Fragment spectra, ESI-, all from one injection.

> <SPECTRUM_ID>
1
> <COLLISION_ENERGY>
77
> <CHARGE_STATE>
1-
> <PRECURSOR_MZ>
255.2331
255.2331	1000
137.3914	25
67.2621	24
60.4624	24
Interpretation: Ion formula C16H31O2-; adduct and structure open. This scan alone may not settle the call. Observed at 511 s.

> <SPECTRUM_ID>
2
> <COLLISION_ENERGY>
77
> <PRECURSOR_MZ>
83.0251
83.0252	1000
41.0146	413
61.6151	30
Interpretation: Neutral losses: C2H2O to 41.0146. Ion C3H3N2O-, likely [M-H]- of C3H4N2O; structure open. This scan alone may not settle the call. Observed at 507 s.
Structure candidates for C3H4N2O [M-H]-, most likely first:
- N-cyanoacetamide, CC(=O)NC#N (0.33)
- not listed (0.67)

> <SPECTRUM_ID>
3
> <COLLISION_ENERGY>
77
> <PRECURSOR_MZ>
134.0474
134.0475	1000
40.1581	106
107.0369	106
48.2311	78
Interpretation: Neutral losses: HCN to 107.0369. Ion formula C5H4N5-; adduct and structure open. This scan alone may not settle the call. Observed at 503 s.

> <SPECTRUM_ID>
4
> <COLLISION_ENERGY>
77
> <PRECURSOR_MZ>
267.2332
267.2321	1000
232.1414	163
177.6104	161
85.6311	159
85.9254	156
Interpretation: Tentative composition C17H31O2-. This scan alone may not settle the call. Observed at 509 s.

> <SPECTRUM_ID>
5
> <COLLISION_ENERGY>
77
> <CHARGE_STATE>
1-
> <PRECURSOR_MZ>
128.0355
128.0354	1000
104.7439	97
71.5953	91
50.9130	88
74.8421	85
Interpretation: Tentative composition C5H6NO3-. This scan alone may not settle the call. Observed at 509 s.

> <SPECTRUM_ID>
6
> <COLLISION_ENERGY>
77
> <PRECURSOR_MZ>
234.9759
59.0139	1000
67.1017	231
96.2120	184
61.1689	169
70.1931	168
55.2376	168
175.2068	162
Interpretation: Reads as inorganic or metal-containing ion. This scan alone may not settle the call. Observed at 507 s.

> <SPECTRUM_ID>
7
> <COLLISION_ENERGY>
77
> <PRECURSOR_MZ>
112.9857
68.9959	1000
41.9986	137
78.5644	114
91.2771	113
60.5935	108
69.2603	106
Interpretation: Neutral losses: CO2 to 68.9959. Tentatively Trifluoroacetic acid, O=C(O)C(F)(F)F (C2HF3O2, [M-H]-). Observed at 503 s.
Structure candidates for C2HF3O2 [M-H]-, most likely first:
- Trifluoroacetic acid, O=C(O)C(F)(F)F (0.52)
- not listed (0.48)

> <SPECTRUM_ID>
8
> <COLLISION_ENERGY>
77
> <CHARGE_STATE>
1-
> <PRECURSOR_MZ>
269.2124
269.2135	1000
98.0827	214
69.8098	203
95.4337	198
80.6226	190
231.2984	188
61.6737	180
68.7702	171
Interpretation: Tentative composition C16H29O3-. This scan alone may not settle the call. Some main peaks are unassigned, so the spectrum may be mixed. Observed at 511 s.

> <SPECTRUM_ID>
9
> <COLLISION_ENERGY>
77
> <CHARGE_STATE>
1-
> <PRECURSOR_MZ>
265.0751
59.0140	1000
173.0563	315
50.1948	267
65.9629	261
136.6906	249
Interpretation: Tentative composition C10H17O6S-. This scan alone may not settle the call. Some main peaks are unassigned, so the spectrum may be mixed. Observed at 511 s.

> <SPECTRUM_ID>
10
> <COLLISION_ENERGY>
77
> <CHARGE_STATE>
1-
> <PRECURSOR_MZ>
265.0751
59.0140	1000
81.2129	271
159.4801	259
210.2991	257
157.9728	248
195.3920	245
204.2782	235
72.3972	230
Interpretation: Tentative composition C10H17O6S-. This scan alone may not settle the call. Some main peaks are unassigned, so the spectrum may be mixed. Observed at 508 s.

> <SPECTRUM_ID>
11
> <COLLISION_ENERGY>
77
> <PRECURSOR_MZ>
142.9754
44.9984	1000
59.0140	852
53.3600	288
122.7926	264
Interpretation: Reads as salt cluster ion (C3H4O4K-). Observed at 509 s.

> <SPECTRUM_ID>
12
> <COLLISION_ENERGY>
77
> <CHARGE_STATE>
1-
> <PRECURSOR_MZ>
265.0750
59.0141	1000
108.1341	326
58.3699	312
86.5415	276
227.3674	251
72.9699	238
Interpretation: Tentative composition C10H17O6S-. This scan alone may not settle the call. Some main peaks are unassigned, so the spectrum may be mixed. Observed at 504 s.

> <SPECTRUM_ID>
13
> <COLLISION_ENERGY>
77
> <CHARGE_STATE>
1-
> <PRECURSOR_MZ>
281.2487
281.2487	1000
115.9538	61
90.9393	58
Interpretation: Ion formula C18H33O2-; adduct and structure open. This scan alone may not settle the call. Observed at 507 s.

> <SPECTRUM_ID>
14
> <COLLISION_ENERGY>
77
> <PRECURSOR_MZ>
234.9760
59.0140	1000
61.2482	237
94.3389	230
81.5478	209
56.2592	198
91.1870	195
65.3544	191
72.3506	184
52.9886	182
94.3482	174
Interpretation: Reads as inorganic or metal-containing ion. This scan alone may not settle the call. Observed at 510 s.

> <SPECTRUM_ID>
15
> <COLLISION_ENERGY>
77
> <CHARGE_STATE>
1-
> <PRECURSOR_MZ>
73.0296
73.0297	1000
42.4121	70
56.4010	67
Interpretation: Ion formula C3H5O2-; adduct and structure open. This scan alone may not settle the call. Observed at 505 s.

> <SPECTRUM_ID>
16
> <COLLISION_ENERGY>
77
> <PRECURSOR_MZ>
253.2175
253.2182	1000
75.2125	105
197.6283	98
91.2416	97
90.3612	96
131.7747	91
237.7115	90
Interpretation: Ion formula C16H29O2-; adduct and structure open. This scan alone may not settle the call. Observed at 505 s.

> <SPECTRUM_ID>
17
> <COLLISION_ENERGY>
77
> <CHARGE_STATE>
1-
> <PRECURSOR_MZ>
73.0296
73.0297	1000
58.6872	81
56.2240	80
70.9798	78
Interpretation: Ion formula C3H5O2-; adduct and structure open. This scan alone may not settle the call. Observed at 509 s.

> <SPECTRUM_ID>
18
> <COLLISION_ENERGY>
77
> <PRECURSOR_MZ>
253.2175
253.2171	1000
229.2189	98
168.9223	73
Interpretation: Ion formula C16H29O2-; adduct and structure open. This scan alone may not settle the call. Observed at 508 s.

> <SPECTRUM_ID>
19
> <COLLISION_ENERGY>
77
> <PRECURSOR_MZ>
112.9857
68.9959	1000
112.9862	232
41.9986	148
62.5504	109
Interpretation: Neutral losses: CO2 to 68.9959. Tentatively Trifluoroacetic acid, O=C(O)C(F)(F)F (C2HF3O2, [M-H]-). Observed at 506 s.
Structure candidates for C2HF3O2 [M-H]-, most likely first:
- Trifluoroacetic acid, O=C(O)C(F)(F)F (0.52)
- not listed (0.48)

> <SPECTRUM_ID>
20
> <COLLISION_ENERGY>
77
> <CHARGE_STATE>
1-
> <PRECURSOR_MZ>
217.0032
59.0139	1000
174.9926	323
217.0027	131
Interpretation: Neutral losses: C2H2O to 174.9926. Observed at 504 s.

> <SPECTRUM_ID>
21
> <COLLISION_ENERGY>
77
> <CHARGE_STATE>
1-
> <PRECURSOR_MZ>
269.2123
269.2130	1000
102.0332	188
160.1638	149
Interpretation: Tentative composition C16H29O3-. This scan alone may not settle the call. Observed at 503 s.

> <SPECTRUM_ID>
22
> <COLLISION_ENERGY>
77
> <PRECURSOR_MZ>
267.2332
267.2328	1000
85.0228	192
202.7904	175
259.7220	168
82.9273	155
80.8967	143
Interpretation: Tentative composition C17H31O2-. Observed at 505 s.

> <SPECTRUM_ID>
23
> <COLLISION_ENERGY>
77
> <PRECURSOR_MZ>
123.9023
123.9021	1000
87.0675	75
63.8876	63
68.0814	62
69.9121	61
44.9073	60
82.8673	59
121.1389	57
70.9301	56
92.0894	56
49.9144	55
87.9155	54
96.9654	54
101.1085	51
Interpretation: Reads as inorganic or metal-containing ion. Observed at 505 s.

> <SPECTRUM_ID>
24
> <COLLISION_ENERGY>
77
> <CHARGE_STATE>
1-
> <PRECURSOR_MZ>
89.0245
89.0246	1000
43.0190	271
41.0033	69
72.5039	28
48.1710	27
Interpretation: Neutral losses: CH2O2 to 43.0190. Ion formula C3H5O3-; adduct and structure open. Observed at 503 s.

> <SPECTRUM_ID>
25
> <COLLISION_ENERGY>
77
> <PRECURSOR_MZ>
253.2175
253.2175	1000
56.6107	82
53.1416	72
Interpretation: Ion formula C16H29O2-; adduct and structure open. This scan alone may not settle the call. Observed at 512 s.

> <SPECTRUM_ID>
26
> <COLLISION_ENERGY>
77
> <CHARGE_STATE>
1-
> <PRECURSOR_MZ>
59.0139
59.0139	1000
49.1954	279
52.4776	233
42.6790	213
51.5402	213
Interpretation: Ion formula C2H3O2-; adduct and structure open. This scan alone may not settle the call. Observed at 504 s.

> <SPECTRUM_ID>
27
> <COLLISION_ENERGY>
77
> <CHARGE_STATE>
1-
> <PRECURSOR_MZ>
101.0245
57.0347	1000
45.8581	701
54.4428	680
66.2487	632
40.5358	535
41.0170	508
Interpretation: Neutral losses: CO2 to 57.0347. Ion formula C4H5O3-; adduct and structure open. This scan alone may not settle the call. Some main peaks are unassigned, so the spectrum may be mixed. Observed at 508 s.

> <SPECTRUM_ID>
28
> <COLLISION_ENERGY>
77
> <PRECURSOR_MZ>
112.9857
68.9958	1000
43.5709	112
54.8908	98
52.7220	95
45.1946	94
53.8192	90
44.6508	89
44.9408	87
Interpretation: Neutral losses: CO2 to 68.9958. Tentatively Trifluoroacetic acid, O=C(O)C(F)(F)F (C2HF3O2, [M-H]-). Observed at 510 s.
Structure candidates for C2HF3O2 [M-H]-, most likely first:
- Trifluoroacetic acid, O=C(O)C(F)(F)F (0.54)
- 2,2-difluoro-2-hydroxyacetyl fluoride, O=C(F)C(O)(F)F (0.11)
- 3,3,4-trifluorodioxetane, FC1OOC1(F)F (0.05)
- not listed (0.30)

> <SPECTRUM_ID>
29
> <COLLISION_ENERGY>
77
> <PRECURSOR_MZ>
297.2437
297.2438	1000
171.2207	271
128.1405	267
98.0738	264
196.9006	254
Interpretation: Ion formula C18H33O3-; adduct and structure open. Observed at 503 s.

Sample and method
Mass spectrometer: Thermo Orbitrap Exploris 240
Preparation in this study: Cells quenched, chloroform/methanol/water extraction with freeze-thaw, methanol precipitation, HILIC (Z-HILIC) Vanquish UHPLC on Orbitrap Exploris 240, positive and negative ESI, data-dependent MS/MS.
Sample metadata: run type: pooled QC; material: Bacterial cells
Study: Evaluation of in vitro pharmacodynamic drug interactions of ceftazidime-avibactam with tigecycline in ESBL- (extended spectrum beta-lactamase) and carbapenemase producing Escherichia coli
